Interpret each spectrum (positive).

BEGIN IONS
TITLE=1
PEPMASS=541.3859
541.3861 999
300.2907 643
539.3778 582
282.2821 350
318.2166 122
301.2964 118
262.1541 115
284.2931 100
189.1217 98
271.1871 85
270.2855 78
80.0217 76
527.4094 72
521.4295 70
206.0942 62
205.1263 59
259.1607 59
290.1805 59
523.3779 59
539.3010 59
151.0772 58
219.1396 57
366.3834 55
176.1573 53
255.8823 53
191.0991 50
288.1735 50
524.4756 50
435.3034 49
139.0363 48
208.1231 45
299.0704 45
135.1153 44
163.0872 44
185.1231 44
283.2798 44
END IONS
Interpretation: Ion formula probably C34H53O5+. This scan alone may not settle the call. Retention time: 10.9 min.

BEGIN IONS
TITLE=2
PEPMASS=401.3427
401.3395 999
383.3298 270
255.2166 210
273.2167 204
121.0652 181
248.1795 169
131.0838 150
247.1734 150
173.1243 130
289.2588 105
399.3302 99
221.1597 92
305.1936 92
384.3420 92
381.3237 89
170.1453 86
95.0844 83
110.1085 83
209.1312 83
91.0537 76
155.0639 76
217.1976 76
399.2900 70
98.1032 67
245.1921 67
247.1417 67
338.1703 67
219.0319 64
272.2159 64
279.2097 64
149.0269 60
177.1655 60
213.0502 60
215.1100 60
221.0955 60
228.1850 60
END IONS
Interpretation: Ion formula probably C27H45O2+. Retention time: 10.9 min.

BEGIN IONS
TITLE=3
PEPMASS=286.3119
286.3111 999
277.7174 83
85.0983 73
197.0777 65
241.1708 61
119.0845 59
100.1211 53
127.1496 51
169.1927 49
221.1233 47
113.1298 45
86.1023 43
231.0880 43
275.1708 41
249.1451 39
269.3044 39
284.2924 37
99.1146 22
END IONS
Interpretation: Composition C18H40NO+; not identified further. This scan alone may not settle the call. Retention time: 10.9 min.

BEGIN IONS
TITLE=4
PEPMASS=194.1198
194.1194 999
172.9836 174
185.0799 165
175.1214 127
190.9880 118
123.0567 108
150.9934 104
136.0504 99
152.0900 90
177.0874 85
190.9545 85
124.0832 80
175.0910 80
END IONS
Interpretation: Ion formula probably C11H16NO2+. This scan alone may not settle the call. Retention time: 10.9 min.

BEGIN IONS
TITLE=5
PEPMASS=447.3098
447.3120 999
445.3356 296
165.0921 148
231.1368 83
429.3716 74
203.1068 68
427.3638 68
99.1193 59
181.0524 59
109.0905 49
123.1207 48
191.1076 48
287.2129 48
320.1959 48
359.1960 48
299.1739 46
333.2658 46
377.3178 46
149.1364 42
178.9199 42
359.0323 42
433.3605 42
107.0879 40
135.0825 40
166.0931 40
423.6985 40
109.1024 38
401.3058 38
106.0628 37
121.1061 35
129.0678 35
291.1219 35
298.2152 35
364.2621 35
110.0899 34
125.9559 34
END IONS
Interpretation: Losses from the precursor: CH2O2 to 401.3058. By mass alone: 109.1024 C8H13+. No confident formula. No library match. Retention time: 10.9 min.

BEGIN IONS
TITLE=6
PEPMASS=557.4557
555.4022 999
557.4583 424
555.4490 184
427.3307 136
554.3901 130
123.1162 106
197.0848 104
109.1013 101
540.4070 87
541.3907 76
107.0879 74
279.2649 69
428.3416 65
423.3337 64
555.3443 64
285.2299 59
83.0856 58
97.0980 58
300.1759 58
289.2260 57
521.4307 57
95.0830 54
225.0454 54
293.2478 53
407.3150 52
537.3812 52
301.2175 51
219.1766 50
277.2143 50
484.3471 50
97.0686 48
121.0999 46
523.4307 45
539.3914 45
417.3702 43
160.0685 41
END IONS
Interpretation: Ion formula probably C36H61O4+. This scan alone may not settle the call. Much of the strong signal is not assigned to this ion. Retention time: 10.9 min.

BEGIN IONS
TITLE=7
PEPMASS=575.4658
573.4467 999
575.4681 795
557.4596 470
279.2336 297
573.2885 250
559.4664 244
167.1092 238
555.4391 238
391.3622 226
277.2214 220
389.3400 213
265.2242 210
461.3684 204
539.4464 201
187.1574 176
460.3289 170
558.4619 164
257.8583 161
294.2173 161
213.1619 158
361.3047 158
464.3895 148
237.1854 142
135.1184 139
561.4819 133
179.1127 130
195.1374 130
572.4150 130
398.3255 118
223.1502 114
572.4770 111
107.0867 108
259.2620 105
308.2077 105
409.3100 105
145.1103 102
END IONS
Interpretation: Ion formula probably C36H63O5+. This scan alone may not settle the call. Retention time: 11.0 min.

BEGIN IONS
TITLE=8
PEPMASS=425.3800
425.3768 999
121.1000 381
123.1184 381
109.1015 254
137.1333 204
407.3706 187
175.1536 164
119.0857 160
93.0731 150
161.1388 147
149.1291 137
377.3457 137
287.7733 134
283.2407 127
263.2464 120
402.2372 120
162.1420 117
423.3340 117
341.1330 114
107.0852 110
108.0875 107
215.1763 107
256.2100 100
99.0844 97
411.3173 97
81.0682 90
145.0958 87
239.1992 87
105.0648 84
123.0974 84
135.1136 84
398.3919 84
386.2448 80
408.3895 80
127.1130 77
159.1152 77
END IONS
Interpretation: Ion formula probably C30H49O+. Retention time: 11.0 min.

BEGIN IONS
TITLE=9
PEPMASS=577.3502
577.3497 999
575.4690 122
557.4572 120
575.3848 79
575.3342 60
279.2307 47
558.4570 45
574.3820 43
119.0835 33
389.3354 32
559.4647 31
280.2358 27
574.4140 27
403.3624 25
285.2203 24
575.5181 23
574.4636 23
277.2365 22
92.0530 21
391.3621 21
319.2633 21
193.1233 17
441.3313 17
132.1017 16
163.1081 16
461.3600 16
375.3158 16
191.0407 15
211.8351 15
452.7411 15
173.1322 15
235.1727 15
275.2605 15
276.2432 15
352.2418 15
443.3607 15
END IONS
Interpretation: Ion formula probably C34H50NaO6+. Another ion of the same compound would help confirm this. Retention time: 11.0 min.

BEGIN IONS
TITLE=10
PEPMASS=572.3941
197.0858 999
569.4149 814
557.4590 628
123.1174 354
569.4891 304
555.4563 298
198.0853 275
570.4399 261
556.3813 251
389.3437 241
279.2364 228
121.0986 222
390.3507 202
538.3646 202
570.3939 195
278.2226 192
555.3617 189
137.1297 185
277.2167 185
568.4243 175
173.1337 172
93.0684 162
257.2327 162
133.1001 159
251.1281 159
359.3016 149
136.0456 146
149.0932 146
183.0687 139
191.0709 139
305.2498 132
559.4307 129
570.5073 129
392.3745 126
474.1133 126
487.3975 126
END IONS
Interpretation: Ion formula probably C34H54NO6+. Another ion of the same compound would help confirm this. Retention time: 11.0 min.

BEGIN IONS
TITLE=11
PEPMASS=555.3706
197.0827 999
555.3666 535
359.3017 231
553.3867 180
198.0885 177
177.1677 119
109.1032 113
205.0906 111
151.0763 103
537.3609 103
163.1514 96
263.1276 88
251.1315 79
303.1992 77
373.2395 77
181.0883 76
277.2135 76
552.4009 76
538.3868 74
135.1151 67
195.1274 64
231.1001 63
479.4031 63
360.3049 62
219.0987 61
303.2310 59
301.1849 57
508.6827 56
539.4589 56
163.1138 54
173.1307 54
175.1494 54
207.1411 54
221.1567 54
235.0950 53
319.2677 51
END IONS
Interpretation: Ion formula probably C34H51O6+. Retention time: 11.0 min.
Annotated peaks: m/z 555.3666 C34H51O6+ (precursor) | m/z 537.3609 C34H49O5+ | m/z 373.2395 C23H33O4+ | m/z 303.2310 C20H31O2+ | m/z 303.1992 C19H27O3+ | m/z 263.1276 C15H19O4+ | m/z 197.0827 C10H13O4+ | m/z 181.0883 C10H13O3+ | m/z 175.1494 C13H19+ | m/z 163.1138 C11H15O+ | m/z 151.0763 C9H11O2+

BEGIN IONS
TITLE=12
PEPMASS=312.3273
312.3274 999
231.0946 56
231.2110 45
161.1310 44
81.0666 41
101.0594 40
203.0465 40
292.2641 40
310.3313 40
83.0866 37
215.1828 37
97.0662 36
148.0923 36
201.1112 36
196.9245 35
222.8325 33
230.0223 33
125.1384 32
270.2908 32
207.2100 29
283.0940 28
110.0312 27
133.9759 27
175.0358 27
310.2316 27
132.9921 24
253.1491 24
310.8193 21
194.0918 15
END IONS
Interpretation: Ion formula probably C20H42NO+. This scan alone may not settle the call. Retention time: 11.1 min.

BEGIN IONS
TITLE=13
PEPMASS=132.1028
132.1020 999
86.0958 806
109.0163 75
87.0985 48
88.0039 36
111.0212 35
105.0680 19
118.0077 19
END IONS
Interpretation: Tentatively Leucine, CC(C)CC(N)C(=O)O or a related isomer (C6H13NO2, [M+H]+). Class: Carboxylic acids and derivatives. This scan alone may not settle the call. Retention time: 11.1 min.
Annotated peaks: m/z 132.1020 C6H14NO2+ (precursor) | m/z 86.0958 C5H12N+
Candidates for C6H13NO2 [M+H]+, with the chance of each: Leucine, CC(C)CC(N)C(=O)O: 0.60 | Isoleucine, CCC(C)C(N)C(=O)O: 0.05 | other: 0.35

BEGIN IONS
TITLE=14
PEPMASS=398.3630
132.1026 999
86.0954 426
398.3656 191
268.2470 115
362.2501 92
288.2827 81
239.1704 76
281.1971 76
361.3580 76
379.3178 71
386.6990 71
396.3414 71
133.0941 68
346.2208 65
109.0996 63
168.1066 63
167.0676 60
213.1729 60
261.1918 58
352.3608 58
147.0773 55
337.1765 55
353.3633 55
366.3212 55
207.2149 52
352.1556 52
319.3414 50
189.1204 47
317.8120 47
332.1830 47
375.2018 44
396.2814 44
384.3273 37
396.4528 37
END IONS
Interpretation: Tentatively 4-methyl-2-(octadecanoylamino)pentanoic acid, CCCCCCCCCCCCCCCCCC(=O)NC(CC(C)C)C(=O)O or a related isomer (C24H47NO3, [M+H]+). Class: Carboxylic acids and derivatives. Retention time: 11.2 min.
Annotated peaks: m/z 398.3656 C24H48NO3+ (precursor) | m/z 352.3608 C23H46NO+ | m/z 132.1026 C6H14NO2+ | m/z 86.0954 C5H12N+
Candidates for C24H47NO3 [M+H]+, with the chance of each: 4-methyl-2-(octadecanoylamino)pentanoic acid, CCCCCCCCCCCCCCCCCC(=O)NC(CC(C)C)C(=O)O: 0.19 | other: 0.81

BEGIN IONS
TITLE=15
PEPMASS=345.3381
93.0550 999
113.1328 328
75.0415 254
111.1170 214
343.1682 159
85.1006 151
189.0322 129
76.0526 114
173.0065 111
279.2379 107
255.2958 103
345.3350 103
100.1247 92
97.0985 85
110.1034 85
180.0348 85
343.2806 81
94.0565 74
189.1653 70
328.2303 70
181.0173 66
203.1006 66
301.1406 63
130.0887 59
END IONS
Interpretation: A weak lead: MG O-18:0, C21H44O3, [M+H]+. Retention time: 11.2 min.
Annotated peaks: m/z 345.3350 C21H45O3+ (precursor) | m/z 113.1328 C8H17+ | m/z 111.1170 C8H15+ | m/z 93.0550 C3H9O3+ | m/z 85.1006 C6H13+

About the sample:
Sample origin: Mus musculus
Mass spectrometer: maXis
Study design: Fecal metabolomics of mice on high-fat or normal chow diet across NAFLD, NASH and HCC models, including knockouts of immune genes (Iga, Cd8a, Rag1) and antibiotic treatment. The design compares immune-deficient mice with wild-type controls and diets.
Time: 11 months
Material: feces
Method: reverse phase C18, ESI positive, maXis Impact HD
Treatment: high-fat diet
Health: NASH, obese, no IgM
Antibiotics: none
Extract: ethanol-water (9:1)
Strain: C57Bl/6
Study: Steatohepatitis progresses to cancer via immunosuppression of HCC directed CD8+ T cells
